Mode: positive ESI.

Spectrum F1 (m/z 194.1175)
peakList = [(58.0656, 18.62, "C3H8N+"), (70.9420, 3.63), (71.9521, 18.20), (81.0699, 6.15, "C6H9+"), (93.0698, 2.15), (95.0855, 4.25, "C7H11+ (loss of C4H5NO2)"), (111.9683, 29.76), (112.9666, 6.55), (112.9783, 6.71), (119.0852, 3.87, "C9H11+ (loss of C2H5NO2)"), (129.9793, 11.69), (130.9664, 2.18), (130.9891, 7.86), (133.1012, 5.83, "C10H13+ (loss of CH3NO2)"), (135.0440, 64.75, "C8H7O2+ (loss of C3H9N)"), (135.1167, 5.82, "C10H15+ (loss of CHNO2)"), (148.9768, 4.41), (194.1175, 100.00, "C11H16NO2+ (precursor)")]
Best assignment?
C11H16NO2+; most likely C11H16NO2 as [M]+. No structure assigned. It comes off at 5.8 min.
Structure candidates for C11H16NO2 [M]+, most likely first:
0.48 (4-carboxyphenyl)methyl-trimethylazanium, C[N+](C)(C)Cc1ccc(C(=O)O)cc1
0.03 (3-carboxyphenyl)methyl-trimethylazanium, C[N+](C)(C)Cc1cccc(C(=O)O)c1
0.49 something else

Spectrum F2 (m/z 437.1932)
peakList = [(69.0698, 2.08, "C5H9+"), (81.0700, 4.46, "C6H9+"), (91.0544, 2.24, "C7H7+"), (95.0854, 3.85, "C7H11+"), (105.0705, 2.81, "C8H9+"), (107.0855, 3.83, "C8H11+"), (119.0857, 4.50, "C9H11+"), (121.1013, 4.10, "C9H13+"), (147.1171, 7.45, "C11H15+"), (149.1323, 2.27, "C11H17+"), (159.1167, 4.27, "C12H15+"), (161.1323, 3.71, "C12H17+"), (171.1167, 2.34, "C13H15+"), (187.1480, 3.28, "C14H19+"), (199.1480, 3.51, "C15H19+"), (303.1206, 10.94, "C15H20NaO5+"), (419.2856, 2.62), (437.1931, 100.00, "C24H30NaO6+ (precursor)")]
What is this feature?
Tentative composition C24H30NaO6+. It comes off at 5.9 min.

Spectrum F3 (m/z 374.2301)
peakList = [(81.0697, 2.23, "C6H9+"), (93.0702, 1.49, "C7H9+"), (95.0853, 4.67, "C7H11+"), (105.0699, 2.58, "C8H9+"), (121.1010, 2.30, "C9H13+"), (131.0853, 1.54, "C10H11+"), (135.1165, 1.83, "C10H15+"), (159.1169, 1.96, "C12H15+"), (161.1324, 1.88, "C12H17+"), (199.1477, 1.79, "C15H19+"), (209.1323, 1.47), (232.2339, 1.61), (245.1521, 2.08, "C14H22NaO2+"), (333.2052, 2.00, "C20H29O4+ (loss of H4NNa)"), (350.1017, 1.49), (355.2634, 14.65), (356.2667, 6.36), (374.2304, 100.00, "C20H33NNaO4+ (precursor)")]
What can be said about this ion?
Ion formula C20H33NNaO4+; adduct and structure open. Another ion of the same compound would help confirm this. It comes off at 5.9 min.

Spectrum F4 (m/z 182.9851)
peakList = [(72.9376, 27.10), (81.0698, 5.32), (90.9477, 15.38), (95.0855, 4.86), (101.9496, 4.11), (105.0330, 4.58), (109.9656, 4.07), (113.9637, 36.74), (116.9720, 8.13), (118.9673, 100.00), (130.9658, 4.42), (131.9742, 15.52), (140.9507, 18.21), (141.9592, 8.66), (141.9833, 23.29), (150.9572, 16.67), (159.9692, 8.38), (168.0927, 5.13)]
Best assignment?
Likely inorganic or metal-containing ion. It comes off at 5.9 min.

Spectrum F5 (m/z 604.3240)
peakList = [(214.0475, 100.00, "C10H9NNaO3+"), (215.0508, 2.43), (413.2660, 20.97, "C24H38NaO4+"), (604.3232, 21.51, "C34H47NNaO7+ (precursor)")]
What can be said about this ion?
Tentative composition C34H47NNaO7+. It comes off at 5.9 min.
Structure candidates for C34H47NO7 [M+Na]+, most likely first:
0.23 CC(CCC(=O)O)C1CCC2C3C(O)CC4CC(OC(=O)CC5C(=O)Nc6ccccc65)CCC4(C)C3CC(O)C12C (in silico)
0.77 something else

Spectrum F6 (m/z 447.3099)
peakList = [(55.0549, 5.91, "C4H7+"), (67.0546, 7.69, "C5H7+"), (81.0701, 11.42, "C6H9+"), (93.0697, 7.07, "C7H9+"), (95.0859, 11.10, "C7H11+"), (107.0858, 8.53, "C8H11+"), (109.9430, 5.15), (147.1186, 9.27), (159.1168, 10.48, "C12H15+"), (164.1181, 6.62), (220.2492, 6.12), (233.8335, 5.67), (269.1895, 100.00, "C19H25O+"), (270.1933, 6.24), (287.2007, 52.78, "C19H27O2+"), (347.0077, 6.68), (429.3054, 11.11), (447.3133, 8.75, "C27H43O5+ (precursor)")]
Best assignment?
C27H43O5+; most likely C27H42O5 as [M+H]+. No structure assigned. Class: Steroids and steroid derivatives. It comes off at 5.9 min.

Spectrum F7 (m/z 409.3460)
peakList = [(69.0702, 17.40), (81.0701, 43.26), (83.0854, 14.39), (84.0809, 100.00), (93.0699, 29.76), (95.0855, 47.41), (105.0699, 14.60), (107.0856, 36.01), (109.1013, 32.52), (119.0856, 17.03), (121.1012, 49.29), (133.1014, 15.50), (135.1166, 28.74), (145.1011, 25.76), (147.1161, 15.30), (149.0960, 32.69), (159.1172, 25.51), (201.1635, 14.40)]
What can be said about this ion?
By mass alone: 159.1172 C12H15+, 149.0960 C10H13O+, 147.1161 C11H15+, 145.1011 C11H13+, 135.1166 C10H15+, 133.1014 C10H13+, 121.1012 C9H13+, 119.0856 C9H11+, 109.1013 C8H13+, 107.0856 C8H11+, 105.0699 C8H9+, 95.0855 C7H11+, 93.0699 C7H9+, 84.0809 C5H10N+, 83.0854 C6H11+, 81.0701 C6H9+, 69.0702 C5H9+. Commonly read as 84.0809 (lysine or pipecolate immonium), though other structures fit. Formula: undetermined. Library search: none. It comes off at 5.9 min.

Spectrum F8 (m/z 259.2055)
peakList = [(58.0657, 41.89), (67.0547, 9.05, "C5H7+"), (76.0760, 100.00), (81.0700, 19.82, "C6H9+"), (95.0855, 11.40, "C7H11+"), (119.0849, 7.87, "C9H11+"), (131.0857, 18.95, "C10H11+"), (133.1012, 19.82, "C10H13+"), (145.1010, 10.65, "C11H13+"), (147.1168, 24.91, "C11H15+"), (159.1167, 45.90, "C12H15+"), (161.1325, 8.87, "C12H17+ (loss of C6H10O)"), (171.1168, 10.94, "C13H15+ (loss of C5H12O)"), (173.1324, 31.42, "C13H17+ (loss of C5H10O)"), (185.1324, 20.65, "C14H17+ (loss of C4H10O)"), (199.1484, 8.68, "C15H19+ (loss of C3H8O)"), (241.1950, 10.09, "C18H25+ (loss of H2O)"), (259.2059, 60.06, "C18H27O+ (precursor)")]
Identity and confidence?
Ion formula C18H27O+; adduct and structure open. It comes off at 5.9 min.
Structure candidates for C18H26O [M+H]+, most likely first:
0.28 CC(C)c1ccc2c(c1)CCC1C(O)CCCC21C
0.07 Cc1ccc2c(c1)CCC1C(C)(CO)CCCC21C
0.65 something else

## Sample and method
Source: Mus musculus
MS platform: Q Exactive
Sample metadata: method: C18 reverse phase, positive mode, Q Exactive; sleep: sleep deprivation; extract: methanol-water (1:1); strain: C57BL/6N; material: stool; latitude and longitude as deposited: 42.06 N, 87.67 W; time: necropsy; treatment: BBS (control)
Study: ONR Primary - Stool
